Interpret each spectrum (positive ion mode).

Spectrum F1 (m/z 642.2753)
(121.064) 9.5 = C8H9O+, (125.060) 5.7 = C7H9O2+, (149.059) 42.2 = C9H9O2+, (153.091) 13.8 = C9H13O2+, (177.054) 57.5 = C10H9O3+, (181.085) 44.4 = C10H13O3+, (209.081) 100.0 = C11H13O4+, (224.113) 11.8, (245.242) 5.1, (613.048) 5.3
-> Likely formula C30H40O14 ([M+NH4]+, ion C30H44NO14+). Confidence 0.90. Observed at 7.4 min.

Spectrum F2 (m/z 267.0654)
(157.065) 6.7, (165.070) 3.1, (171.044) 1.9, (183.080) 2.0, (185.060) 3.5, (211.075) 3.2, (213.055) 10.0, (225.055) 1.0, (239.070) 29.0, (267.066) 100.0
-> Likely formula C16H10O4 ([M+H]+, ion C16H11O4+). Observed at 7.4 min.

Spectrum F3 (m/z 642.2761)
(93.033) 8.4 = C6H5O+, (121.065) 10.0 = C8H9O+, (149.059) 36.9 = C9H9O2+, (153.091) 13.7 = C9H13O2+, (177.054) 52.6 = C10H9O3+, (181.085) 47.6 = C10H13O3+, (209.081) 100.0 = C11H13O4+, (224.112) 11.6 = C8H18NO6+, (335.323) 4.4, (373.050) 4.8
-> Likely formula C30H40O14 ([M+NH4]+, ion C30H44NO14+). Confidence 0.90. Observed at 7.5 min.

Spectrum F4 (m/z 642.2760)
(93.033) 7.2 = C6H5O+, (106.041) 7.6, (121.064) 14.0 = C8H9O+, (125.059) 7.3 = C7H9O2+, (149.059) 35.9 = C9H9O2+, (153.091) 17.0 = C9H13O2+, (177.054) 42.9 = C10H9O3+, (181.085) 52.1 = C10H13O3+, (209.080) 100.0 = C11H13O4+, (224.112) 12.2 = C8H18NO6+
-> Likely formula C30H40O14 ([M+NH4]+, ion C30H44NO14+). Confidence 0.90. Observed at 7.5 min.

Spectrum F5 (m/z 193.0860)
(99.984) 5.0, (107.049) 18.6 = C7H7O+, (135.044) 100.0 = C8H7O2+, (142.978) 8.1, (146.132) 5.0
-> Likely formula C11H12O3 ([M+H]+, ion C11H13O3+). Confidence 0.90. Observed at 7.6 min.
Candidates for C11H12O3 [M+H]+, with the chance of each: Piperonyl acetone, CC(=O)CCc1ccc2c(c1)OCO2, p=26%; Helional, CC(C=O)Cc1ccc2c(c1)OCO2, p=7%; none of these, p=67%

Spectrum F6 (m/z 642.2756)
(93.033) 6.0 = C6H5O+, (121.065) 10.7 = C8H9O+, (149.059) 40.9 = C9H9O2+, (153.091) 14.3 = C9H13O2+, (177.054) 41.1 = C10H9O3+, (181.085) 55.2 = C10H13O3+, (209.060) 8.7, (209.081) 100.0 = C11H13O4+, (224.111) 11.6 = C8H18NO6+, (560.660) 6.5
-> Likely formula C30H40O14 ([M+NH4]+, ion C30H44NO14+). Confidence 0.89. Observed at 7.6 min.

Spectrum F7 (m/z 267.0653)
(121.028) 4.0 = C7H5O2+, (146.036) 3.4, (157.065) 6.9, (165.070) 7.9 = C13H9+, (178.062) 14.3, (183.081) 6.5 = C13H11O+, (211.075) 6.7 = C14H11O2+, (213.055) 7.6, (239.070) 53.0 = C15H11O3+, (267.065) 100.0 = precursor
-> Likely formula C16H10O4 ([M+H]+, ion C16H11O4+). Confidence 0.77. Observed at 7.7 min.

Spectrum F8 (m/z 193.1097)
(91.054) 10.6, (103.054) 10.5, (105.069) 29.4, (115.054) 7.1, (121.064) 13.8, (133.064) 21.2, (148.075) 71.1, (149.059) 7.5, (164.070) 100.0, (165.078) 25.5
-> Mass differences fit C2H4 to 165.078. Small ions: 121.064 C8H9O+. Observed at 7.7 min.

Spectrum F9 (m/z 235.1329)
(105.069) 26.5 = C8H9+, (117.069) 26.5 = C9H9+, (131.085) 42.4 = C10H11+, (143.085) 27.1 = C11H11+, (145.101) 100.0 = C11H13+, (156.093) 30.7 = C12H12+•, (157.101) 40.8 = C12H13+, (159.117) 38.6 = C12H15+, (173.132) 33.6 = C13H17+, (187.112) 53.8 = C13H15O+
-> Likely formula C14H18O3 ([M+H]+, ion C14H19O3+). Confidence 0.76. Observed at 7.7 min.
Candidates for C14H18O3 [M+H]+, with the chance of each: Pterosin G, Cc1cc2c(c(C)c1CCO)C(=O)C(CO)C2, p=11%; CC1=CC2CC(C)(C)C(O)C2C2=C1COC2=O, p=4%; none of these, p=85%

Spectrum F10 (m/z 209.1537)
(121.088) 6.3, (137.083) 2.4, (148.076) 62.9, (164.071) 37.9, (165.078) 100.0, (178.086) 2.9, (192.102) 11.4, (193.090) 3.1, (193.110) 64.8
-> The ion is C13H21O2+. A better scan would help confirm this. Some main peaks are unassigned, so the spectrum may be mixed. Observed at 7.7 min.

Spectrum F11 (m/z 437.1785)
(173.132) 26.1 = C13H17+, (191.143) 10.7 = C13H19O+, (203.052) 100.0 = C6H12NaO6+, (393.190) 7.4, (437.179) 4.1 = precursor
-> Likely formula C20H30O9 ([M+Na]+, ion C20H30NaO9+). Confidence 0.85. Observed at 7.7 min.

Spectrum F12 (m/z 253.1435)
(119.085) 10.2 = C9H11+, (131.085) 14.7 = C10H11+, (145.101) 51.8 = C11H13+, (157.101) 12.0 = C12H13+, (159.117) 12.9 = C12H15+, (163.112) 100.0 = C11H15O+, (171.117) 20.5 = C13H15+, (173.132) 17.2 = C13H17+, (187.112) 17.6 = C13H15O+, (205.123) 10.7
-> Likely formula C14H20O4 ([M+H]+, ion C14H21O4+). Confidence 0.77. Observed at 7.7 min.

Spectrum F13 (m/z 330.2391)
(86.096) 100.0 = C5H12N+, (107.046) 5.8 = C2H7N2O3+, (152.842) 5.5, (155.119) 5.2, (185.164) 21.1 = C10H21N2O+
-> Tentative composition C16H32N3O4+. Confidence 0.89. Observed at 7.8 min.
Candidates for C16H31N3O4 [M+H]+, with the chance of each: CCCCC(CN(O)C=O)C(=O)NC(C(=O)N(C)C)C(C)(C)C, p=13%; Leu-Val-Val, CC(C)CC(N)C(=O)NC(C(=O)NC(C(=O)O)C(C)C)C(C)C, p=9%; Ile-Val-Val, CCC(C)C(N)C(=O)NC(C(=O)NC(C(=O)O)C(C)C)C(C)C, p=7%; none of these, p=71%

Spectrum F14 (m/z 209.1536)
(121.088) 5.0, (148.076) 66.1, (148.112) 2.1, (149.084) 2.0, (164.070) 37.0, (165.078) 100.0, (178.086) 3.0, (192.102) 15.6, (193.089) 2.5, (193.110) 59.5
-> The ion is C13H21O2+. A better scan would help confirm this. Some main peaks are unassigned, so the spectrum may be mixed. Observed at 7.8 min.

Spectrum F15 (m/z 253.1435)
(105.069) 13.1 = C8H9+, (119.085) 11.2 = C9H11+, (131.085) 13.1 = C10H11+, (145.101) 49.4 = C11H13+, (157.101) 13.9 = C12H13+, (159.117) 15.3 = C12H15+, (163.111) 100.0 = C11H15O+, (171.117) 19.0 = C13H15+, (173.132) 17.5 = C13H17+, (187.111) 16.1 = C13H15O+
-> Likely formula C14H20O4 ([M+H]+, ion C14H21O4+). Confidence 0.77. Observed at 7.8 min.

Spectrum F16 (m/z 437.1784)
(173.132) 32.5 = C13H17+, (191.143) 13.7 = C13H19O+, (203.052) 100.0 = C6H12NaO6+, (393.189) 6.7, (437.178) 2.8 = precursor
-> Likely formula C20H30O9 ([M+Na]+, ion C20H30NaO9+). Confidence 0.85. Observed at 7.8 min.

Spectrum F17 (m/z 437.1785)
(139.039) 18.4 = C7H7O3+, (149.059) 12.2 = C9H9O2+, (173.132) 30.9 = C13H17+, (191.143) 13.2 = C13H19O+, (203.052) 100.0 = C6H12NaO6+, (264.907) 4.2, (348.037) 4.6, (361.119) 5.6
-> Likely formula C20H30O9 ([M+Na]+, ion C20H30NaO9+). Confidence 0.82. Observed at 7.9 min.

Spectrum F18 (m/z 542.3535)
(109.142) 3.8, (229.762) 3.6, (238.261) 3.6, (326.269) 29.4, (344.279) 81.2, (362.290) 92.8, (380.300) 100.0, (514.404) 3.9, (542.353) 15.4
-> The ion is C25H52NO11+. Observed at 8.0 min.

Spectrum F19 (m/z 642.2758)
(85.027) 4.8 = C4H5O2+, (121.064) 5.9 = C8H9O+, (149.059) 37.0 = C9H9O2+, (177.054) 12.4 = C10H9O3+, (181.085) 100.0 = C10H13O3+, (191.071) 6.6, (193.086) 13.3 = C11H13O3+, (209.080) 99.0 = C11H13O4+, (219.903) 5.4, (620.256) 4.6
-> Likely formula C30H40O14 ([M+NH4]+, ion C30H44NO14+). Confidence 0.87. Observed at 8.0 min.

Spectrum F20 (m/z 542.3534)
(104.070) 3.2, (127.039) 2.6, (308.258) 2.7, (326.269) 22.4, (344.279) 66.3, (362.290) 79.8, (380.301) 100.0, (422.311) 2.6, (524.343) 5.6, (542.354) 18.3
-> The ion is C25H52NO11+. Observed at 8.0 min.

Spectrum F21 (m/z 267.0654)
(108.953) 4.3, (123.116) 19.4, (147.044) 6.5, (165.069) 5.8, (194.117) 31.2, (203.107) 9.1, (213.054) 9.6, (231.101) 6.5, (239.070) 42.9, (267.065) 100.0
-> Tentative composition C16H11O4+. Observed at 8.1 min.

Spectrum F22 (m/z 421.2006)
(85.028) 100.0 = C4H5O2+, (97.064) 17.9 = C6H9O+, (130.049) 6.9 = C5H8NO3+, (130.086) 7.1 = C6H12NO2+, (144.102) 14.0 = C7H14NO2+, (159.047) 5.5 = C7H11O2S+, (176.074) 30.0 = C7H14NO2S+, (199.096) 74.3 = C10H15O4+, (274.111) 9.4 = C12H20NO4S+, (421.200) 10.1 = precursor
-> Likely formula C18H32N2O7S ([M+H]+, ion C18H33N2O7S+). Likely class: Carboxylic acids and derivatives. Confidence 0.88. Observed at 8.2 min.
Candidates for C18H32N2O7S [M+H]+, with the chance of each: CCCC(CC(=O)OC(CC(=O)[O-])C[N+](C)(C)C)SCC(NC(C)=O)C(=O)O (in silico), p=18%; none of these, p=82%

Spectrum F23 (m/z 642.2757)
(93.033) 4.7 = C6H5O+, (121.064) 9.2 = C8H9O+, (124.969) 3.6, (149.059) 46.8 = C9H9O2+, (153.090) 17.3 = C9H13O2+, (177.054) 53.9 = C10H9O3+, (181.085) 51.1 = C10H13O3+, (209.057) 4.2, (209.080) 100.0 = C11H13O4+, (224.112) 13.3 = C8H18NO6+
-> Likely formula C30H40O14 ([M+NH4]+, ion C30H44NO14+). Confidence 0.90. Observed at 8.2 min.

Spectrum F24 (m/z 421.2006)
(85.028) 100.0 = C4H5O2+, (97.064) 24.0 = C6H9O+, (130.086) 9.3 = C6H12NO2+, (144.102) 12.3 = C7H14NO2+, (159.047) 9.9 = C7H11O2S+, (176.074) 32.5 = C7H14NO2S+, (199.096) 79.5 = C10H15O4+, (274.111) 16.0, (303.090) 8.6, (421.201) 13.4 = precursor
-> Likely formula C18H32N2O7S ([M+H]+, ion C18H33N2O7S+). Likely class: Carboxylic acids and derivatives. Confidence 0.88. Observed at 8.2 min.
Candidates for C18H32N2O7S [M+H]+, with the chance of each: CCCC(CC(=O)OC(CC(=O)[O-])C[N+](C)(C)C)SCC(NC(C)=O)C(=O)O (in silico), p=18%; none of these, p=82%

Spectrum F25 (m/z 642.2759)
(121.064) 11.6 = C8H9O+, (125.059) 8.0 = C7H9O2+, (149.059) 48.2 = C9H9O2+, (153.091) 18.5 = C9H13O2+, (177.054) 60.0 = C10H9O3+, (181.085) 56.7 = C10H13O3+, (193.085) 9.8 = C11H13O3+, (209.080) 100.0 = C11H13O4+, (224.113) 7.2 = C8H18NO6+, (369.133) 7.6
-> Likely formula C30H40O14 ([M+NH4]+, ion C30H44NO14+). Confidence 0.89. Observed at 8.3 min.

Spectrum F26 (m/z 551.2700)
(88.936) 2.3, (131.049) 2.5, (149.096) 100.0 = C10H13O+, (149.132) 2.8, (177.984) 2.6, (191.143) 10.1 = C13H19O+, (209.153) 10.8 = C13H21O2+, (290.087) 2.4
-> The ion is C25H43O13+. A better scan would help confirm this. Confidence 0.98. Observed at 8.4 min.

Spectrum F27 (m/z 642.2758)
(93.033) 4.1 = C6H5O+, (121.064) 8.5 = C8H9O+, (125.059) 4.9 = C7H9O2+, (149.059) 36.7 = C9H9O2+, (153.091) 15.5 = C9H13O2+, (177.054) 53.6 = C10H9O3+, (181.086) 50.2 = C10H13O3+, (191.070) 4.5 = C11H11O3+, (209.081) 100.0 = C11H13O4+, (224.113) 13.8 = C8H18NO6+
-> Likely formula C30H40O14 ([M+NH4]+, ion C30H44NO14+). Confidence 0.90. Observed at 8.4 min.

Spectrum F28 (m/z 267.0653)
(119.867) 4.9, (130.028) 4.4, (152.997) 5.6, (165.070) 6.2 = C13H9+, (169.840) 5.7, (183.081) 6.1, (211.074) 10.9 = C14H11O2+, (239.070) 55.1 = C15H11O3+, (267.065) 100.0 = precursor
-> Likely formula C16H10O4 ([M+H]+, ion C16H11O4+). Confidence 0.75. Observed at 8.4 min.

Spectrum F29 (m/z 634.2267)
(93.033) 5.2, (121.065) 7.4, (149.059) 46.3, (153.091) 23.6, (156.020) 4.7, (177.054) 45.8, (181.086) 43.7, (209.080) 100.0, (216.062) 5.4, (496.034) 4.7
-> Small ions: 153.091 C9H13O2+, 121.065 C8H9O+, 93.033 C6H5O+. Observed at 8.5 min.

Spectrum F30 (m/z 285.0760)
(121.028) 3.3 = C7H5O2+, (212.932) 3.0, (242.057) 15.3 = C14H10O4+•, (267.065) 4.2 = C16H11O4+, (270.053) 17.1, (285.076) 100.0 = precursor
-> Likely formula C16H12O5 ([M+H]+, ion C16H13O5+). Confidence 0.88. Observed at 8.5 min.
Candidates for C16H12O5 [M+H]+, with the chance of each: Genkwanin, COc1cc(O)c2c(=O)cc(-c3ccc(O)cc3)oc2c1, p=11%; none of these, p=89%

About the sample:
Source: Sorghum bicolor
Acquired on: Orbitrap Fusion
Method: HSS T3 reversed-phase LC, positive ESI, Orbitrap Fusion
Material: root
Strain: accession PI56
Dataset: Sorghum Root Metabolomics
